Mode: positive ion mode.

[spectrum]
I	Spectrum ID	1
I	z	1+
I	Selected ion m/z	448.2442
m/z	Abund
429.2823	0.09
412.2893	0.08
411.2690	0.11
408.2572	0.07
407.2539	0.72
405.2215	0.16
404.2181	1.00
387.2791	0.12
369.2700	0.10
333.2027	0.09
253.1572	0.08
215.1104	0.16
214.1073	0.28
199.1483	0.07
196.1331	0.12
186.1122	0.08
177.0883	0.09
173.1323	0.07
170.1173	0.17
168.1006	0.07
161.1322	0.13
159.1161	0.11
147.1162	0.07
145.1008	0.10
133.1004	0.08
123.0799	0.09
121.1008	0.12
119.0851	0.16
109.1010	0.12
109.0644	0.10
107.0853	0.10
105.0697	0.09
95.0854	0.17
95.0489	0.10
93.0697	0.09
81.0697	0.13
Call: Ion formula probably C26H35NNaO4+. Another ion of the same compound would help confirm this. Confidence 0.58. Elutes at 6.3 min.
Fragment ions: 81.0697 C6H9+ | 93.0697 C7H9+ | 95.0489 C6H7O+ | 95.0854 C7H11+ | 105.0697 C8H9+ | 107.0853 C8H11+ | 109.0644 C7H9O+ | 109.1010 C8H13+ | 119.0851 C9H11+ | 121.1008 C9H13+ | 123.0799 C8H11O+ | 133.1004 C10H13+ | 145.1008 C11H13+ | 147.1162 C11H15+ | 159.1161 C12H15+ | 161.1322 C12H17+ | 168.1006 C9H14NO2+ | 170.1173 C9H16NO2+ | 173.1323 C13H17+ | 177.0883 C9H14NaO2+ | 186.1122 C9H16NO3+ | 196.1331 C11H18NO2+ | 199.1483 C15H19+ | 214.1073 C10H16NO4+ | 253.1572 C18H21O+ (loss of C8H14NNaO3) | 333.2027 C18H30NaO4+ (loss of C8H5N) | 404.2181 C24H31NNaO3+ (loss of C2H4O)

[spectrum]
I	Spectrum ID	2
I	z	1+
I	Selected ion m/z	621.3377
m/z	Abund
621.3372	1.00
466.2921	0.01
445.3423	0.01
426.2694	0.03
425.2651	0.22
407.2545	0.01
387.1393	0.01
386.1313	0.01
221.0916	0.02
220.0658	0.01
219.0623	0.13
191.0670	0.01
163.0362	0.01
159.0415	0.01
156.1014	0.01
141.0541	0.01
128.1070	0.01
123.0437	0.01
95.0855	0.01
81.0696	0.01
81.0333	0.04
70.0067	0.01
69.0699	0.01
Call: Small ions: 156.1014 C8H14NO2+, 128.1070 C7H14NO+, 81.0333 C5H5O+. Elutes at 6.3 min.

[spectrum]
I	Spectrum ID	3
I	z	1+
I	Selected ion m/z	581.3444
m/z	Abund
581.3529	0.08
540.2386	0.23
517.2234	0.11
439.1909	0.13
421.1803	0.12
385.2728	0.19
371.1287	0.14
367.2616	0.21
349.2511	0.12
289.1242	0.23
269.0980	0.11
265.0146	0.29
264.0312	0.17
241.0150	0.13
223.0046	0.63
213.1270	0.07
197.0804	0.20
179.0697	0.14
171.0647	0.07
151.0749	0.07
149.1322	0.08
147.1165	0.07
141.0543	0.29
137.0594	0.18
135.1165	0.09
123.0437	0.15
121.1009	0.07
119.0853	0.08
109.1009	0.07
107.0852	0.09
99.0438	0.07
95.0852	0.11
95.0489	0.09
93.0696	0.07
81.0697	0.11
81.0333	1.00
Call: Ion formula probably C35H49O7+. The call may need more than this one scan. Confidence 0.75. Elutes at 6.3 min.
Fragment ions: 81.0333 C5H5O+ | 81.0697 C6H9+ | 93.0696 C7H9+ | 95.0489 C6H7O+ | 95.0852 C7H11+ | 99.0438 C5H7O2+ | 107.0852 C8H11+ | 109.1009 C8H13+ | 119.0853 C9H11+ | 121.1009 C9H13+ | 123.0437 C7H7O2+ | 135.1165 C10H15+ | 137.0594 C8H9O2+ | 141.0543 C7H9O3+ | 147.1165 C11H15+ | 149.1322 C11H17+ | 151.0749 C9H11O2+ | 171.0647 C8H11O4+ | 179.0697 C10H11O3+ | 197.0804 C10H13O4+ | 213.1270 C15H17O+ | 349.2511 C25H33O+ | 367.2616 C25H35O2+ | 385.2728 C25H37O3+ (loss of C10H12O4)

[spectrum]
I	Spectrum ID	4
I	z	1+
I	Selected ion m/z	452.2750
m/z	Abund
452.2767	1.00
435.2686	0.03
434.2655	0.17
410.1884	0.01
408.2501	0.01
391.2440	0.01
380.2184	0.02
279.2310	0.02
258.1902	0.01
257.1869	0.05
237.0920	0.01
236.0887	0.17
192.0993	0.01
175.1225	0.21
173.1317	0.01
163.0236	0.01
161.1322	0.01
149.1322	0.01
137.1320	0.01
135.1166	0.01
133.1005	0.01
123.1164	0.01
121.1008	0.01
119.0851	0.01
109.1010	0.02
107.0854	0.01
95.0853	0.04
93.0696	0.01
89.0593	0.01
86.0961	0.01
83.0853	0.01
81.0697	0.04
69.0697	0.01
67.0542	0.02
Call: The ion is C26H39NNaO4+. Confidence 0.94. Elutes at 6.3 min.
Fragment ions: 67.0542 C5H7+ | 69.0697 C5H9+ | 81.0697 C6H9+ | 95.0853 C7H11+ | 107.0854 C8H11+ | 109.1010 C8H13+ | 123.1164 C9H15+ | 137.1320 C10H17+ | 161.1322 C12H17+ | 192.0993 C9H15NNaO2+ | 236.0887 C10H15NNaO4+ | 257.1869 C16H26NaO+ (loss of C10H13NO3) | 279.2310 C18H31O2+ (loss of C8H8NNaO2) | 380.2184 C22H31NNaO3+ (loss of C4H8O) | 434.2655 C26H37NNaO3+ (loss of H2O) | 452.2767 C26H39NNaO4+ (precursor)

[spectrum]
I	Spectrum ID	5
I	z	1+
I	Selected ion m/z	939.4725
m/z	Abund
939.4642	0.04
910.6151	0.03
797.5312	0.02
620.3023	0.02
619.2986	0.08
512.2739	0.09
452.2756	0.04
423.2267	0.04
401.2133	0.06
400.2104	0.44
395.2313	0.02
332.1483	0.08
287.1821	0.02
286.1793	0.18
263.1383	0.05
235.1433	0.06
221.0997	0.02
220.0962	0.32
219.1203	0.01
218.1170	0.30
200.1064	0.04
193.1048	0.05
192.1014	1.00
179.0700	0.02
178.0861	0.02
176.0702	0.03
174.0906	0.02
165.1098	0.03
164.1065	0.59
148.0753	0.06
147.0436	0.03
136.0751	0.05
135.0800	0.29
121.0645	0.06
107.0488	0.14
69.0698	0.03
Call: Small ions: 164.1065 C10H14NO+, 135.0800 C9H11O+, 121.0645 C8H9O+, 107.0488 C7H7O+. Elutes at 6.4 min.

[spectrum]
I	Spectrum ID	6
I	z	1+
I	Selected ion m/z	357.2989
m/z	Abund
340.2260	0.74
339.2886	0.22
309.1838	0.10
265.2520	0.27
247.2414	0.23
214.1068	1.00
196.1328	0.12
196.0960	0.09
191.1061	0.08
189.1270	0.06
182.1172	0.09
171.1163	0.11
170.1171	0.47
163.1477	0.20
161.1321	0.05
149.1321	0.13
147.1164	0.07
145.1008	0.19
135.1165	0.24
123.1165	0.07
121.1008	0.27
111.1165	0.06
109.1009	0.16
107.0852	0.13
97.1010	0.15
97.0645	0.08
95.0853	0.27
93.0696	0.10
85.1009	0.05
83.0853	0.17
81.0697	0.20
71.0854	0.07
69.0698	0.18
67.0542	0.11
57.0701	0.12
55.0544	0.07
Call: The ion is C21H41O4+. Confidence 1.00. Elutes at 6.4 min.
Fragment ions: 55.0544 C4H7+ | 57.0701 C4H9+ | 67.0542 C5H7+ | 69.0698 C5H9+ | 71.0854 C5H11+ | 81.0697 C6H9+ | 83.0853 C6H11+ | 85.1009 C6H13+ | 93.0696 C7H9+ | 95.0853 C7H11+ | 97.0645 C6H9O+ | 97.1010 C7H13+ | 107.0852 C8H11+ | 109.1009 C8H13+ | 111.1165 C8H15+ | 121.1008 C9H13+ | 123.1165 C9H15+ | 135.1165 C10H15+ | 145.1008 C11H13+ | 147.1164 C11H15+ | 149.1321 C11H17+ | 161.1321 C12H17+ (loss of C9H24O4) | 163.1477 C12H19+ (loss of C9H22O4) | 171.1163 C13H15+ (loss of C8H26O4) | 189.1270 C13H17O+ (loss of C8H24O3) | 247.2414 C18H31+ (loss of C3H10O4) | 265.2520 C18H33O+ (loss of C3H8O3) | 339.2886 C21H39O3+ (loss of H2O)

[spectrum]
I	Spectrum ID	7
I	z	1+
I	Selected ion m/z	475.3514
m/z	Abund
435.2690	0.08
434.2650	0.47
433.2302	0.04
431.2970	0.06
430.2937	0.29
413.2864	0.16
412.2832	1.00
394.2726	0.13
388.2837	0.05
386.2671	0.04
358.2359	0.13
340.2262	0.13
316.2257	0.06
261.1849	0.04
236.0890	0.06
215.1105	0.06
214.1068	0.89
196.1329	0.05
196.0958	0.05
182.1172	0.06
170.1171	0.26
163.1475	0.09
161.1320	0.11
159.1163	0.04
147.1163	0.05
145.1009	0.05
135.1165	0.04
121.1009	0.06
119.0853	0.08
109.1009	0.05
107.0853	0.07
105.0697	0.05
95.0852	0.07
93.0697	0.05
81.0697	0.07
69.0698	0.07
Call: Mass differences fit C2H7N to 430.2937. Small ions: 170.1171 C9H16NO2+, 163.1475 C12H19+, 161.1320 C12H17+, 147.1163 C11H15+, 121.1009 C9H13+, 119.0853 C9H11+, 109.1009 C8H13+, 107.0853 C8H11+, 105.0697 C8H9+, 95.0852 C7H11+, 93.0697 C7H9+, 81.0697 C6H9+, 69.0698 C5H9+. Elutes at 6.4 min.

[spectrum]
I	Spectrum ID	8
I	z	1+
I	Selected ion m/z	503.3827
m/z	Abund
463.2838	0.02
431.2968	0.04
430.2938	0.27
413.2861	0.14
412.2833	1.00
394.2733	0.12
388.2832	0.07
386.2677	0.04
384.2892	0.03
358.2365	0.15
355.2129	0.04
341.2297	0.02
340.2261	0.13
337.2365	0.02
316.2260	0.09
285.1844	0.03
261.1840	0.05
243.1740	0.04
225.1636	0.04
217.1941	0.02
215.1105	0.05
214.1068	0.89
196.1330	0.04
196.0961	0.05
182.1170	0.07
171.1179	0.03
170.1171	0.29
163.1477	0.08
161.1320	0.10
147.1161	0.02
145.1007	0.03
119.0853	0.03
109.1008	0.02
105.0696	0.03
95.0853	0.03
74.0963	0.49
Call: Ranked ion formulas (unconfirmed): C30H51N2O4+, score 0.22. Small ions: 170.1171 C9H16NO2+, 163.1477 C12H19+, 161.1320 C12H17+, 74.0963 C4H12N+. Elutes at 6.4 min.

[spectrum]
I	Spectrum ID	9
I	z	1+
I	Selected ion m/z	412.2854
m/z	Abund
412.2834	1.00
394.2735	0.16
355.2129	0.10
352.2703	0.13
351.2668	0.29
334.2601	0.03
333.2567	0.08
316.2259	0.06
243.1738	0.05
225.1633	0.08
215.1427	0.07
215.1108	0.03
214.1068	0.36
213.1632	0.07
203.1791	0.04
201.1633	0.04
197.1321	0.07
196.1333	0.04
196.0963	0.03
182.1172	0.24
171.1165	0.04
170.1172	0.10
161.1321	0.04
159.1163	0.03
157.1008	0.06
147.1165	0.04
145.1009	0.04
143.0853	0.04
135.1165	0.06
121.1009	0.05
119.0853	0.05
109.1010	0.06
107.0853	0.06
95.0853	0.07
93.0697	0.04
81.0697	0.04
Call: Small ions: 171.1165 C13H15+, 170.1172 C9H16NO2+, 161.1321 C12H17+, 159.1163 C12H15+, 157.1008 C12H13+, 147.1165 C11H15+, 145.1009 C11H13+, 143.0853 C11H11+, 135.1165 C10H15+, 121.1009 C9H13+, 119.0853 C9H11+, 109.1010 C8H13+, 107.0853 C8H11+, 95.0853 C7H11+, 93.0697 C7H9+, 81.0697 C6H9+. Elutes at 6.4 min.

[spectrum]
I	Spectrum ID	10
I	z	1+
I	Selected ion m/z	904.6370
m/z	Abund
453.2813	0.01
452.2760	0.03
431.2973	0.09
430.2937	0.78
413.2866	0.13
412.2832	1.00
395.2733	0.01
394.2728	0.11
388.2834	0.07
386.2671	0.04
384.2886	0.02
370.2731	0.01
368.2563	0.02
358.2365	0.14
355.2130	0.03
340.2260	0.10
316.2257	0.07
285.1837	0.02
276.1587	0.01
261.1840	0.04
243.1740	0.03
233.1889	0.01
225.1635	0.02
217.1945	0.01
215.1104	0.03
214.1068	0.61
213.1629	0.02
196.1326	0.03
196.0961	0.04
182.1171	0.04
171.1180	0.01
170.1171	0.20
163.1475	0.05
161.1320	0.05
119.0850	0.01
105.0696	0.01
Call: Small ions: 170.1171 C9H16NO2+, 161.1320 C12H17+. Elutes at 6.4 min.

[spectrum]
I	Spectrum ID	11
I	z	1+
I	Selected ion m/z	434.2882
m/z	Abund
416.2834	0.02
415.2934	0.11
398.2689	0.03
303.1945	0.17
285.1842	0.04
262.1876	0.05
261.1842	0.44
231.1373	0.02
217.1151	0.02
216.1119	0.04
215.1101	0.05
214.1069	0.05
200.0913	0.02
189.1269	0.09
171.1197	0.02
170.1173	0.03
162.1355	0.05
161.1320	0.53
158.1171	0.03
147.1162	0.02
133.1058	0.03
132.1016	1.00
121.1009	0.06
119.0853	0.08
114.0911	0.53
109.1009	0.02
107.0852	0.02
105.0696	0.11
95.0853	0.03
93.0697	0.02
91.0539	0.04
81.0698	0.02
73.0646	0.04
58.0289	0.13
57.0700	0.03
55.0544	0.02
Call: Ion C25H40NO5+, likely [M+H]+ of C25H39NO5; structure open. A better scan would help confirm this. Confidence 0.78. Elutes at 6.4 min.
Fragment ions: 58.0289 C2H4NO+ | 73.0646 C4H9O+ | 105.0696 C8H9+ | 114.0911 C6H12NO+ | 119.0853 C9H11+ | 121.1009 C9H13+ | 132.1016 C6H14NO2+ | 161.1320 C12H17+ | 189.1269 C13H17O+ | 214.1069 C10H16NO4+ | 261.1842 C17H25O2+ (loss of C8H15NO3) | 285.1842 C19H25O2+ (loss of C6H15NO3) | 303.1945 C19H27O3+ (loss of C6H13NO2)

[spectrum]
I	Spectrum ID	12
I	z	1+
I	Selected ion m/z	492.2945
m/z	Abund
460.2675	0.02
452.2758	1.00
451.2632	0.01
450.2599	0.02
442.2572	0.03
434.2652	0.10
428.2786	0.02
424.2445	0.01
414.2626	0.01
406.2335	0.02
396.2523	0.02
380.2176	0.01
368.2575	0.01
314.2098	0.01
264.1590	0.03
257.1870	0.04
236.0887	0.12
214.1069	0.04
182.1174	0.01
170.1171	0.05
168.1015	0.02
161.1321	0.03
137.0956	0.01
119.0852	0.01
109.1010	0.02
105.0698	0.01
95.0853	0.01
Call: Ion formula probably C27H42NO7+. Another ion of the same compound would help confirm this. Confidence 0.68. Elutes at 6.5 min.
Fragment ions: 170.1171 C9H16NO2+ | 214.1069 C10H16NO4+ | 434.2652 C25H38O6+• | 452.2758 C25H40O7+•

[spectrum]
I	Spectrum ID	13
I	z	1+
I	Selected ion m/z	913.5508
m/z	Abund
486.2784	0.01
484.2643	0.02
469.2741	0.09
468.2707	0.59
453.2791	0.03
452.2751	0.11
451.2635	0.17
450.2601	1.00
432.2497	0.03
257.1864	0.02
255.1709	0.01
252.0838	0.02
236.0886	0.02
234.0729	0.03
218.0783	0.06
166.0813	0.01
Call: Ion formula probably C52H78N2NaO10+. Confidence 0.83. Elutes at 6.5 min.
Fragment ions: 218.0783 C10H13NNaO3+ | 450.2601 C26H37NNaO4+ | 452.2751 C26H39NNaO4+ | 468.2707 C26H39NNaO5+

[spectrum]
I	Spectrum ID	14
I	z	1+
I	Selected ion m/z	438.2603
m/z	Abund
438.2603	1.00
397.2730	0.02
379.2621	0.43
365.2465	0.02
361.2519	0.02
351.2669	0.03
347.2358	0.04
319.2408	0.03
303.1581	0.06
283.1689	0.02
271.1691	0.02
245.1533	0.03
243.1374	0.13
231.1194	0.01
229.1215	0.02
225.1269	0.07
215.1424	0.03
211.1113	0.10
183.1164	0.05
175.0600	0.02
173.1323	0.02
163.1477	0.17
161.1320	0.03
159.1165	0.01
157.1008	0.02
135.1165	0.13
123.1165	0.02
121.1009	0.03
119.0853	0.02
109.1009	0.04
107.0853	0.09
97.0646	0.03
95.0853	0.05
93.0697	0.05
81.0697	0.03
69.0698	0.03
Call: Small ions: 163.1477 C12H19+, 161.1320 C12H17+, 135.1165 C10H15+, 123.1165 C9H15+, 121.1009 C9H13+, 109.1009 C8H13+, 107.0853 C8H11+, 97.0646 C6H9O+, 95.0853 C7H11+, 93.0697 C7H9+, 81.0697 C6H9+, 69.0698 C5H9+. Elutes at 6.5 min.

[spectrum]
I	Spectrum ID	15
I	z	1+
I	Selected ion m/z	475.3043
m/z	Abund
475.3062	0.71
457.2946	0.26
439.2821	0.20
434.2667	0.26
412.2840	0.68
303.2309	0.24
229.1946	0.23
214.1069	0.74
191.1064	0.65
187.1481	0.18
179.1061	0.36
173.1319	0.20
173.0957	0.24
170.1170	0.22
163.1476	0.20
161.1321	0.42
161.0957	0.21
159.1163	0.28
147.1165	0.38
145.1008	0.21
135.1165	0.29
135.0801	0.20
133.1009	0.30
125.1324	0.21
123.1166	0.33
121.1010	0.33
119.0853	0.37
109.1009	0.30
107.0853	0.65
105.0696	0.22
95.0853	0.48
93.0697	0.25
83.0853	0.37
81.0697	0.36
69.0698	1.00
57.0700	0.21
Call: Ion formula probably C28H43O6+. Confidence 0.84. Elutes at 6.5 min.
Fragment ions: 57.0700 C4H9+ | 69.0698 C5H9+ | 81.0697 C6H9+ | 83.0853 C6H11+ | 93.0697 C7H9+ | 95.0853 C7H11+ | 105.0696 C8H9+ | 107.0853 C8H11+ | 109.1009 C8H13+ | 119.0853 C9H11+ | 121.1010 C9H13+ | 123.1166 C9H15+ | 125.1324 C9H17+ | 133.1009 C10H13+ | 135.0801 C9H11O+ | 135.1165 C10H15+ | 145.1008 C11H13+ | 147.1165 C11H15+ | 159.1163 C12H15+ | 161.0957 C11H13O+ | 161.1321 C12H17+ | 163.1476 C12H19+ | 173.0957 C12H13O+ | 173.1319 C13H17+ | 179.1061 C11H15O2+ | 187.1481 C14H19+ | 191.1064 C12H15O2+ | 229.1946 C17H25+ | 303.2309 C20H31O2+ (loss of C8H12O4) | 434.2667 C25H38O6+• | 439.2821 C28H39O4+ (loss of 2 H2O) | 457.2946 C28H41O5+ (loss of H2O) | 475.3062 C28H43O6+ (precursor)

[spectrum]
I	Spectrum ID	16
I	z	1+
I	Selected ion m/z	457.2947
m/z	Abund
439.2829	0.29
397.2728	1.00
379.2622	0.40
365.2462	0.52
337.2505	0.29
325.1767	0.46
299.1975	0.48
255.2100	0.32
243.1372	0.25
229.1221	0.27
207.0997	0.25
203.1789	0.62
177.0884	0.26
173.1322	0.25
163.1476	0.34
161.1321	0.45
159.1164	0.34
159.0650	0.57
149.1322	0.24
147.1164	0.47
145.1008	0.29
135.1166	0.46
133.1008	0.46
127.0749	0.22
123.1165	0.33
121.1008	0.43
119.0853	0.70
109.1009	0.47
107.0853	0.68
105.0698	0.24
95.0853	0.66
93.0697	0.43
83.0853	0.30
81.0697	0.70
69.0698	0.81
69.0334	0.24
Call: The ion is C28H41O5+. A better scan would help confirm this. Confidence 0.90. Elutes at 6.5 min.
Fragment ions: 69.0334 C4H5O+ | 69.0698 C5H9+ | 81.0697 C6H9+ | 83.0853 C6H11+ | 93.0697 C7H9+ | 95.0853 C7H11+ | 105.0698 C8H9+ | 107.0853 C8H11+ | 109.1009 C8H13+ | 119.0853 C9H11+ | 121.1008 C9H13+ | 123.1165 C9H15+ | 127.0749 C7H11O2+ | 133.1008 C10H13+ | 135.1166 C10H15+ | 145.1008 C11H13+ | 147.1164 C11H15+ | 149.1322 C11H17+ | 159.0650 C7H11O4+ | 159.1164 C12H15+ | 161.1321 C12H17+ | 163.1476 C12H19+ | 173.1322 C13H17+ | 203.1789 C15H23+ | 229.1221 C15H17O2+ | 243.1372 C16H19O2+ | 255.2100 C19H27+ | 337.2505 C24H33O+ (loss of C4H8O4) | 365.2462 C25H33O2+ (loss of C3H8O3) | 379.2622 C26H35O2+ (loss of C2H6O3) | 397.2728 C26H37O3+ (loss of C2H4O2) | 439.2829 C28H39O4+ (loss of H2O)

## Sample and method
Species: Alternaria
Acquired on: Q Exactive
Sample: time: 3 weeks; material: fungal culture extract; extract: ethyl acetate; method: C18 reverse phase, positive ESI, Q Exactive
Title: Chemical and Genetic Fungal Diversity
